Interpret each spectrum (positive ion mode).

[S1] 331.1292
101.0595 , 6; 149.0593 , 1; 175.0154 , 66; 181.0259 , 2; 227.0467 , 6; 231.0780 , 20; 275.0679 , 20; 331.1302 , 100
Tentative composition C15H24O6P+. It comes off at 555 s.
Peak assignments: 331.1302 = C15H24O6P+ precursor | 275.0679 = C11H16O6P+ (C4H8 lost) | 231.0780 = C10H16O4P+ | 227.0467 = C10H12O4P+ | 175.0154 = C6H8O4P+ | 101.0595 = C5H9O2+
Possible structures for C15H23O6P [M+H]+ (probability): CCCCOP(=O)(OCC1(CO)COC1)Oc1ccccc1 (in silico): 15% | not listed: 85%

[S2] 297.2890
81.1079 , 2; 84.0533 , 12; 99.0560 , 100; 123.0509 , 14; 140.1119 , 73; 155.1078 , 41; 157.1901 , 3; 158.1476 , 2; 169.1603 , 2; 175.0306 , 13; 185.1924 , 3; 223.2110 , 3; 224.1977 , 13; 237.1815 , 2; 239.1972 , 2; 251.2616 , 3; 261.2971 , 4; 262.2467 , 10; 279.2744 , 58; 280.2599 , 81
C18H37N2O+; most likely C18H36N2O as [M+H]+. No structure assigned. It comes off at 568 s.

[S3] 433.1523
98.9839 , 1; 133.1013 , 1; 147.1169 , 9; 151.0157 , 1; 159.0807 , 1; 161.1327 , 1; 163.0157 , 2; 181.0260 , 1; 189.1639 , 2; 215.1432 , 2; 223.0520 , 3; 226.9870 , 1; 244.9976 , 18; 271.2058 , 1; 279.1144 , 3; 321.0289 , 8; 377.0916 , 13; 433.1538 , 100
Neutral losses: C4H8 to 377.0916. Small ions: 161.1327 C12H17+, 147.1169 C11H15+. Ranked ion formulas (unconfirmed): C19H31O7P2+ (97% of fragment height); C24H27NaO4P+ (100% of fragment height). It comes off at 577 s.

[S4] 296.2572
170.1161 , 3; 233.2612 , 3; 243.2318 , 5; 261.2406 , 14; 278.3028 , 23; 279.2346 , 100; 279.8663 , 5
Ion formula C18H34NO2+; adduct and structure open. A better scan would help confirm this. It comes off at 582 s.

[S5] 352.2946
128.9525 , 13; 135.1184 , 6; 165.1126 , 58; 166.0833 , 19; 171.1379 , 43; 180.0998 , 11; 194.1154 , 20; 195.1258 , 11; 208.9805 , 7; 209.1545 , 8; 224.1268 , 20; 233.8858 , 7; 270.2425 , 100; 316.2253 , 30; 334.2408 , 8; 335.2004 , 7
Tentative composition C20H38N3O2+. A better scan would help confirm this. It comes off at 584 s.

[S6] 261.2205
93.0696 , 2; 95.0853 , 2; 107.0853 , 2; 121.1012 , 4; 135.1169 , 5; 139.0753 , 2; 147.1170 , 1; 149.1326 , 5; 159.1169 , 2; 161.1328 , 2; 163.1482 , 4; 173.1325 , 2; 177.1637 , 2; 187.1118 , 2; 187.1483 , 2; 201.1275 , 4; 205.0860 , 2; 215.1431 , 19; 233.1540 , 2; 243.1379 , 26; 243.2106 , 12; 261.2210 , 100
Ion formula C18H29O+; adduct and structure open. It comes off at 589 s.

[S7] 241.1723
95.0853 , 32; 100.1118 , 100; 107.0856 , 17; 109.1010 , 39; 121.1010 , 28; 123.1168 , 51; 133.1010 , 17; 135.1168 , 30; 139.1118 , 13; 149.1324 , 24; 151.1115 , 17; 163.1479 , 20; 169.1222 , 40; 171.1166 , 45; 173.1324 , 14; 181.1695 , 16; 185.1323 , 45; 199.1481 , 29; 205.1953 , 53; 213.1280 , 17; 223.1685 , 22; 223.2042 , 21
Likely N,N'-Dicyclohexylthiourea, S=C(NC1CCCCC1)NC1CCCCC1 (C13H24N2S, [M+H]+). Class: Thioureas. A better scan would help confirm this. It comes off at 606 s.
Peak assignments: 181.1695 = C11H21N2+ (C2H4S lost) | 163.1479 = C12H19+ (CH6N2S lost) | 149.1324 = C11H17+ (C2H8N2S lost) | 135.1168 = C10H15+ | 133.1010 = C10H13+ | 123.1168 = C9H15+ | 121.1010 = C9H13+ | 109.1010 = C8H13+ | 107.0856 = C8H11+ | 100.1118 = C6H14N+ | 95.0853 = C7H11+
Possible structures for C13H24N2S [M+H]+ (probability): N,N'-Dicyclohexylthiourea, S=C(NC1CCCCC1)NC1CCCCC1: 80% | not listed: 20%

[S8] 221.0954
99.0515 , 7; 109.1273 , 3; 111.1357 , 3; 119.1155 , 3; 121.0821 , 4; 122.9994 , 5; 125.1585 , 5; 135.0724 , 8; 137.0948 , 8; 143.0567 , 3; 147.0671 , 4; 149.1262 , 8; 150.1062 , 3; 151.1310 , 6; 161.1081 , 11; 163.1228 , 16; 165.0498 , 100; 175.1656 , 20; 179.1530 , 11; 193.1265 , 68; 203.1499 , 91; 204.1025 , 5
Ion formula C16H13O+; adduct and structure open. A better scan would help confirm this. Some main peaks are unassigned, so the spectrum may be mixed. It comes off at 612 s.

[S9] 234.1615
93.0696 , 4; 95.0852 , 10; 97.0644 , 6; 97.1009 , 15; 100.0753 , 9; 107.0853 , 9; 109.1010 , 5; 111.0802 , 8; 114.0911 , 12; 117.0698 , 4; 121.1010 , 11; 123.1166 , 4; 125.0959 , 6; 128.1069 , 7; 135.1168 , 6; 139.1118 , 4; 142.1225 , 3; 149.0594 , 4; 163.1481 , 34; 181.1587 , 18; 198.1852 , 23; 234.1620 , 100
Tentative composition C12H25ClNO+. It comes off at 622 s.
Peak assignments: 234.1620 = C12H25ClNO+ precursor | 198.1852 = C12H24NO+ (HCl lost) | 142.1225 = C8H16NO+ (C4H9Cl lost) | 128.1069 = C7H14NO+ | 125.0959 = C8H13O+ | 123.1166 = C9H15+ | 121.1010 = C9H13+ | 114.0911 = C6H12NO+ | 111.0802 = C7H11O+ | 109.1010 = C8H13+ | 107.0853 = C8H11+ | 100.0753 = C5H10NO+ | 97.1009 = C7H13+ | 97.0644 = C6H9O+ | 95.0852 = C7H11+ | 93.0696 = C7H9+

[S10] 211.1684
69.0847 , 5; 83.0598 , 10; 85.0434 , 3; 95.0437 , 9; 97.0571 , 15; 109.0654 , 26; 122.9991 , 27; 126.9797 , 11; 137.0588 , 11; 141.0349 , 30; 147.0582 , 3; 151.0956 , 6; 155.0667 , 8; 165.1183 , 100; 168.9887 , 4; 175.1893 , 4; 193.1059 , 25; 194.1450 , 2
Tentative composition C13H23O2+. A better scan would help confirm this. Some main peaks are unassigned, so the spectrum may be mixed. It comes off at 629 s.

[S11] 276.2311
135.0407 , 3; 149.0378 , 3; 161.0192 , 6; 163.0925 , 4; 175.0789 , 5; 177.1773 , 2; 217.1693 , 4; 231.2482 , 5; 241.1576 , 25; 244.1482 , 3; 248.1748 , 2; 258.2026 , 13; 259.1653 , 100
Ion formula C18H30NO+; adduct and structure open. A better scan would help confirm this. Some main peaks are unassigned, so the spectrum may be mixed. It comes off at 631 s.

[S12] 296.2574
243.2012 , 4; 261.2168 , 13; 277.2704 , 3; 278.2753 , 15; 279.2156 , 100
Ion formula C18H34NO2+; adduct and structure open. A better scan would help confirm this. Some main peaks are unassigned, so the spectrum may be mixed. It comes off at 645 s.

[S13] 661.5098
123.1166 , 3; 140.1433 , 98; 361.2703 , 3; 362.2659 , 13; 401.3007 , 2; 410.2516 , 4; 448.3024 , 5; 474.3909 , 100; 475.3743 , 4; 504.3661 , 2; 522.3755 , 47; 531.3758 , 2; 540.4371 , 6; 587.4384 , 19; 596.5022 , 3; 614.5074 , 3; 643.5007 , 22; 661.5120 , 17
Neutral losses: H2O to 643.5007. Small ions: 140.1433 C9H18N+. Ranked ion formulas (unconfirmed): C37H70N2NaO6+ (97% of fragment height). It comes off at 647 s.

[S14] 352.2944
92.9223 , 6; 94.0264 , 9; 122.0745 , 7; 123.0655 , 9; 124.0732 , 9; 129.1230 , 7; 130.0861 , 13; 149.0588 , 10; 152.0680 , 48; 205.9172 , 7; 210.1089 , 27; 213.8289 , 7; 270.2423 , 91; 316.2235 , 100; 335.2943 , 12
Tentative composition C20H38N3O2+. A better scan would help confirm this. It comes off at 651 s.

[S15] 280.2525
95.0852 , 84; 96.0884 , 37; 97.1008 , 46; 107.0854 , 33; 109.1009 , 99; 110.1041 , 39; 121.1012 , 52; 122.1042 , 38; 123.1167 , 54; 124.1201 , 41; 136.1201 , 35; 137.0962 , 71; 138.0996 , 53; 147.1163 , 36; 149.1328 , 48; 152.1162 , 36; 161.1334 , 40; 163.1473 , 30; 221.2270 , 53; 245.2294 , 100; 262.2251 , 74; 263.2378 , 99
Unassigned. It comes off at 655 s.

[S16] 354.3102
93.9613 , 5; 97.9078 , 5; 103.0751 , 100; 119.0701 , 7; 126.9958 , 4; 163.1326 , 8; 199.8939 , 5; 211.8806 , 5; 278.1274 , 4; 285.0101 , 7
Likely siloxane background ion. A better scan would help confirm this. It comes off at 659 s.

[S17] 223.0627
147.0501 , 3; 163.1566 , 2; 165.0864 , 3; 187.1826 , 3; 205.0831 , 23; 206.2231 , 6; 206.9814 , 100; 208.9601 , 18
Likely siloxane background ion. A better scan would help confirm this. It comes off at 671 s.

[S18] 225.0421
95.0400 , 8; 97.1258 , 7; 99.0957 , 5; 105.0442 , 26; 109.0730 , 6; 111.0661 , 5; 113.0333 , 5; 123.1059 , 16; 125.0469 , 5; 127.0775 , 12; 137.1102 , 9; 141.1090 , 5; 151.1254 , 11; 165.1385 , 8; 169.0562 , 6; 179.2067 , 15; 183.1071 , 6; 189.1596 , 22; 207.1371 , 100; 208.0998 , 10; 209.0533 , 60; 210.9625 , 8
Small ions: 105.0442 C6H5N2+. It comes off at 680 s.

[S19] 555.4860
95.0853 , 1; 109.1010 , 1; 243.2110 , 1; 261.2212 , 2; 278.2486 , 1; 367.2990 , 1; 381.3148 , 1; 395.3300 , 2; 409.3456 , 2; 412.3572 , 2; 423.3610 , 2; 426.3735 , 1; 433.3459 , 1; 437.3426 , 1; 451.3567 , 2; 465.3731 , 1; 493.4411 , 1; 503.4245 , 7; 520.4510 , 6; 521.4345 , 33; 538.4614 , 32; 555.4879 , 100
Tentative composition C36H63N2O2+. A better scan would help confirm this. It comes off at 681 s.

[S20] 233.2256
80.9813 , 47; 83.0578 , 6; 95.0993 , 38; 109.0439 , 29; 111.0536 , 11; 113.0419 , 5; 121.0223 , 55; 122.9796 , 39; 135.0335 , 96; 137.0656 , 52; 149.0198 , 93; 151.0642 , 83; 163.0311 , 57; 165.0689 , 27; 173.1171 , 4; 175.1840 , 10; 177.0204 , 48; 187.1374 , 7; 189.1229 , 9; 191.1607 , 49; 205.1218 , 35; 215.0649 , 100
Ion formula C17H29+; adduct and structure open. A better scan would help confirm this. Some main peaks are unassigned, so the spectrum may be mixed. It comes off at 686 s.

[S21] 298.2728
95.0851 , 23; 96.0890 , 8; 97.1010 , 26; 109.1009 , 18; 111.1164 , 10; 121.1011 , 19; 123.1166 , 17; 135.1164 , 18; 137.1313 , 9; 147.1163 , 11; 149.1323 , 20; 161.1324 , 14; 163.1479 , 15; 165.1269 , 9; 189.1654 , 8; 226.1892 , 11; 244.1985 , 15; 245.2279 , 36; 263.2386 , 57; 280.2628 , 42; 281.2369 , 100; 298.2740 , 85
Ion formula C18H36NO2+; adduct and structure open. It comes off at 690 s.
Peak assignments: 298.2740 = C18H36NO2+ precursor | 280.2628 = C18H34NO+ (H2O lost) | 163.1479 = C12H19+ | 161.1324 = C12H17+ | 149.1323 = C11H17+ | 147.1163 = C11H15+ | 135.1164 = C10H15+ | 123.1166 = C9H15+ | 121.1011 = C9H13+ | 111.1164 = C8H15+ | 109.1009 = C8H13+ | 97.1010 = C7H13+ | 95.0851 = C7H11+

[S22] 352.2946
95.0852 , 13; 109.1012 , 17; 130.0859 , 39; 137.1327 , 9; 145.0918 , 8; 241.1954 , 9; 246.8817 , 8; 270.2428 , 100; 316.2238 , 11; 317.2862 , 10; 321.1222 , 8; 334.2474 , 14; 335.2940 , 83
Tentative composition C20H38N3O2+. A better scan would help confirm this. It comes off at 717 s.
Peak assignments: 335.2940 = C20H37N3O+• | 270.2428 = C16H32NO2+ (C4H6N2 lost) | 241.1954 = C18H25+ | 137.1327 = C10H17+ | 130.0859 = C6H12NO2+ | 109.1012 = C8H13+ | 95.0852 = C7H11+

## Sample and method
Organism: Homo sapiens
Instrument: LTQ Orbitrap Velos
Preparation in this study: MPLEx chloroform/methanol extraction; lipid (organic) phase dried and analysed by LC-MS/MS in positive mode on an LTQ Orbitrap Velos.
Treatment: MERS-CoV delta35 mutant infection
Material: Calu-3 2B4 cells
Time: 7 hours
Method: lipidomics, positive mode
Title: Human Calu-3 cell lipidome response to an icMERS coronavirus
